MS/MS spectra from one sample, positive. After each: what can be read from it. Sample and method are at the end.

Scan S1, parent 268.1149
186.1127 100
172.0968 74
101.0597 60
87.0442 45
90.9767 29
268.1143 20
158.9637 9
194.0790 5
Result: Best ion formula, uncertain: C11H19NNaO5+. This ion alone may not settle the call. RT = 377 s

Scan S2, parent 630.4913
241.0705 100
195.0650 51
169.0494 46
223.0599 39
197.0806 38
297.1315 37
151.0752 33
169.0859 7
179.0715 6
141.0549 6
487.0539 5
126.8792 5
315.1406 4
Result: Ion C35H68NO8+, likely [M+NH4]+ of C35H64O8; structure open. This scan alone may not settle the call. RT = 383 s

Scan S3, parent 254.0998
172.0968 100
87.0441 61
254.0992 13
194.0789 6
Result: Main product ions: 194.0789 C8H13NNaO3+, 172.0968 C8H14NO3+, 87.0441 C4H7O2+. Tentatively 2-[acetyl(2-acetyloxyethyl)amino]ethyl acetate, CC(=O)OCCN(CCOC(C)=O)C(C)=O (C10H17NO5, [M+Na]+). RT = 382 s.
Structure candidates for C10H17NO5 [M+Na]+, most likely first: 2-[acetyl(2-acetyloxyethyl)amino]ethyl acetate, CC(=O)OCCN(CCOC(C)=O)C(C)=O 0.65 | not listed 0.35

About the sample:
Organism or sample type: Zea mays, Bacillus subtilis
Mass spectrometer: Q-Exactive
Preparation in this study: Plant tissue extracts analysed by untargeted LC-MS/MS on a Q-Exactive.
Run details: material: root; time: time point T4
Dataset: Corn Time Laps II
